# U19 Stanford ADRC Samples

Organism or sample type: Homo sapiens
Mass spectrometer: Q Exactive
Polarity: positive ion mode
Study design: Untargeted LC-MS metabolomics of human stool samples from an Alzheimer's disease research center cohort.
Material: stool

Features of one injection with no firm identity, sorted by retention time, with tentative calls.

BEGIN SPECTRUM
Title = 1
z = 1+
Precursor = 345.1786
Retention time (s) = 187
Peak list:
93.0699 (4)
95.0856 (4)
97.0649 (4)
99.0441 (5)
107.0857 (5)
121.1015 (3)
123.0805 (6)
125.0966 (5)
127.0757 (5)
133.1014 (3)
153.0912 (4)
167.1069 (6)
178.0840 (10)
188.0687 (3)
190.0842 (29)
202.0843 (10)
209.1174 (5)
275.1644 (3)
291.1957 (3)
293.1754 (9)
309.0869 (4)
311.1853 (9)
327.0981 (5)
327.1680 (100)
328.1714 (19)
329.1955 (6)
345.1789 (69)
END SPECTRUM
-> Neutral losses: H2O to 327.1680. By mass alone: 127.0757 C7H11O2+, 123.0805 C8H11O+, 99.0441 C5H7O2+. Formula candidates: C17H26N2NaO4+ 0.26.

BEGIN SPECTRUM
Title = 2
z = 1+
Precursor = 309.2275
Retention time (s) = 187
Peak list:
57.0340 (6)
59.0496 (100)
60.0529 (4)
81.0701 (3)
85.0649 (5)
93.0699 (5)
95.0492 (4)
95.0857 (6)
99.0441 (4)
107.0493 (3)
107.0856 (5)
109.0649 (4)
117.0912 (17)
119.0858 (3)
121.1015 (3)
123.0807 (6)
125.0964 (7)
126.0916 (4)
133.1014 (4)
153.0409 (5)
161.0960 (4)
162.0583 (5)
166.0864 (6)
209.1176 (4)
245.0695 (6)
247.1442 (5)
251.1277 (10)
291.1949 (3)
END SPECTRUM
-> Ion C15H33O6+, likely [M+H]+ of C15H32O6; structure open. This scan alone may not settle the call. (p = 0.87).
Peak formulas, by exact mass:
  125.0964 = C8H13O+ loss of C7H20O5
  123.0807 = C8H11O+ loss of C7H22O5
  117.0912 = C6H13O2+ loss of C9H20O4
  107.0856 = C8H11+
  99.0441 = C5H7O2+
  95.0857 = C7H11+
  95.0492 = C6H7O+
  93.0699 = C7H9+
  85.0649 = C5H9O+
  59.0496 = C3H7O+
  57.0340 = C3H5O+
Possible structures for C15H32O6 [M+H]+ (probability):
  PPG (5), CC(O)COC(C)COC(C)COC(C)COC(C)CO (0.30)
  CC(O)COC(C)COCC(C)OCC(C)OCC(C)O (0.06)
  CC(O)COCC(C)OC(C)COCC(C)OC(C)CO (0.04)
  none of these (0.60)

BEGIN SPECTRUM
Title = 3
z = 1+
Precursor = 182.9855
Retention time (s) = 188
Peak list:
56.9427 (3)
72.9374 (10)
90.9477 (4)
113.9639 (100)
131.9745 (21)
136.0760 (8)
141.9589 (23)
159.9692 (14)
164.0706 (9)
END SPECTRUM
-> Reads as inorganic or metal-containing ion. (p = 0.80)

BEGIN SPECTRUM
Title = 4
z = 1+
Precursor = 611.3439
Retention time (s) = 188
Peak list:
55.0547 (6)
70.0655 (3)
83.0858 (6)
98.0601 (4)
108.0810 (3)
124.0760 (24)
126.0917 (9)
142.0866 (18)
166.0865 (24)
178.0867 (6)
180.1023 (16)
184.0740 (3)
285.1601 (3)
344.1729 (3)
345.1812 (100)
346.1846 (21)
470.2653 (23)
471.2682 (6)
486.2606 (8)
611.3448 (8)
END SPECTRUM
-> Ion C33H47N4O7+, likely [M+H]+ of C33H46N4O7; structure open. Likely class: Tetrapyrroles and derivatives. (p = 0.86).
Peak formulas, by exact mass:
  611.3448 = C33H47N4O7+ (precursor)
  486.2606 = C26H36N3O6+ loss of C7H11NO
  470.2653 = C26H36N3O5+ loss of C7H11NO2
  345.1812 = C19H25N2O4+
  180.1023 = C10H14NO2+
  178.0867 = C10H12NO2+
  166.0865 = C9H12NO2+
  142.0866 = C7H12NO2+
  126.0917 = C7H12NO+
  124.0760 = C7H10NO+
  83.0858 = C6H11+
  55.0547 = C4H7+
Possible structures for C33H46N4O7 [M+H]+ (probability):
  CCC1C(C=C2NC(Cc3[nH]c(CC4NC(=O)C(C(C)O)=C4C)c(C)c3CCC(=O)O)=C(CCC(=O)O)C2C)NC(=O)C1C (0.09)
  CCC1C(CC2=NC(Cc3[nH]c(CC4NC(=O)C(CCO)=C4C)c(C)c3CCC(=O)O)C(CCC(=O)O)=C2C)NC(=O)C1C (in silico) (0.07)
  CCC1=C(C)C(Cc2[nH]c(Cc3[nH]c(CC4NC(=O)C(C)C4CCO)c(C)c3CCC(=O)O)c(CCC(=O)O)c2C)NC1=O (in silico) (0.04)
  none of these (0.80)

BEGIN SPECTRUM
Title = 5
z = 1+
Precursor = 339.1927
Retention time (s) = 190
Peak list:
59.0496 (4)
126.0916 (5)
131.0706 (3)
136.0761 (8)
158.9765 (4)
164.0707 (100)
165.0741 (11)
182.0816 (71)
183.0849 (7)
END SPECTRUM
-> By mass alone: 136.0761 C8H10NO+, 126.0916 C7H12NO+. Formula candidates: C17H27N2O5+ 0.15.

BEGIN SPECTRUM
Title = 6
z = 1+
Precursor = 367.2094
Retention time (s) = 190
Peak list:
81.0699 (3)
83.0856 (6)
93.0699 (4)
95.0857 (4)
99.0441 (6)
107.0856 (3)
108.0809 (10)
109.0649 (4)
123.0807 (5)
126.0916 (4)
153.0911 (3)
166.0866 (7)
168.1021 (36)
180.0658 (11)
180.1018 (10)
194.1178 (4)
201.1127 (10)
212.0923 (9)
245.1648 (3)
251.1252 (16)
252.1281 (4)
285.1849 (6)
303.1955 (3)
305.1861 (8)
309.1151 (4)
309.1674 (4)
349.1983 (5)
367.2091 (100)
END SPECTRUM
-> Ion formula probably C18H32NaO6+. This scan alone may not settle the call.

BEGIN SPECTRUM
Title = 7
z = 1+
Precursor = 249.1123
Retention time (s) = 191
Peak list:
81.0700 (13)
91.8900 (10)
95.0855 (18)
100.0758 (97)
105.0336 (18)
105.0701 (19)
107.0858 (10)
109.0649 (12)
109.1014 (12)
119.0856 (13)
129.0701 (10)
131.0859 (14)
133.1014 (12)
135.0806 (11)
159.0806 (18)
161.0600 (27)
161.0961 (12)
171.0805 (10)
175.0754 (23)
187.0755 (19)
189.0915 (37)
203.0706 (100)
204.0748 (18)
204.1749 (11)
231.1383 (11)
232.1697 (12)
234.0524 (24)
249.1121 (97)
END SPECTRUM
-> Ion C14H17O4+, likely [M+H]+ of C14H16O4; structure open. (p = 0.84).
Peak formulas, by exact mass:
  249.1121 = C14H17O4+ (precursor)
  203.0706 = C12H11O3+ loss of C2H6O
  189.0915 = C12H13O2+ loss of C2H4O2
  187.0755 = C12H11O2+ loss of C2H6O2
  175.0754 = C11H11O2+ loss of C3H6O2
  171.0805 = C12H11O+ loss of C2H6O3
  161.0961 = C11H13O+ loss of C3H4O3
  161.0600 = C10H9O2+ loss of C4H8O2
  159.0806 = C11H11O+ loss of C3H6O3
  135.0806 = C9H11O+ loss of C5H6O3
  133.1014 = C10H13+ loss of C4H4O4
  131.0859 = C10H11+ loss of C4H6O4
  129.0701 = C10H9+ loss of C4H8O4
  119.0856 = C9H11+ loss of C5H6O4
  109.1014 = C8H13+ loss of C6H4O4
  109.0649 = C7H9O+ loss of C7H8O3
  107.0858 = C8H11+ loss of C6H6O4
  105.0701 = C8H9+ loss of C6H8O4
  105.0336 = C7H5O+ loss of C7H12O3
  95.0855 = C7H11+ loss of C7H6O4
  81.0700 = C6H9+ loss of C8H8O4

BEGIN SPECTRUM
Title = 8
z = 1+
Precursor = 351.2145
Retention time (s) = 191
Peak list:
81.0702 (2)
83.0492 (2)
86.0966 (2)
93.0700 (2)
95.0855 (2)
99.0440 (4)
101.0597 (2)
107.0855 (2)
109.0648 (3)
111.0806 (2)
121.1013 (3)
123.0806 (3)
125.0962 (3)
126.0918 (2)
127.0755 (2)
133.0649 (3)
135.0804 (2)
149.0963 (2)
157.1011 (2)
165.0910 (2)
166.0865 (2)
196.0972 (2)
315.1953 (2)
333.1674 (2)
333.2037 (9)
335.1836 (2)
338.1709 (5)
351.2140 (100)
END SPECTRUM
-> Neutral losses: H2O to 333.2037. By mass alone: 157.1011 C12H13+, 149.0963 C10H13O+, 135.0804 C9H11O+, 127.0755 C7H11O2+, 126.0918 C7H12NO+, 125.0962 C8H13O+, 123.0806 C8H11O+, 121.1013 C9H13+, 111.0806 C7H11O+, 109.0648 C7H9O+, 107.0855 C8H11+, 101.0597 C5H9O2+, 99.0440 C5H7O2+, 95.0855 C7H11+, 93.0700 C7H9+, 86.0966 C5H12N+, 83.0492 C5H7O+, 81.0702 C6H9+. Commonly read as 86.0966 (leucine or isoleucine immonium), though other structures fit.
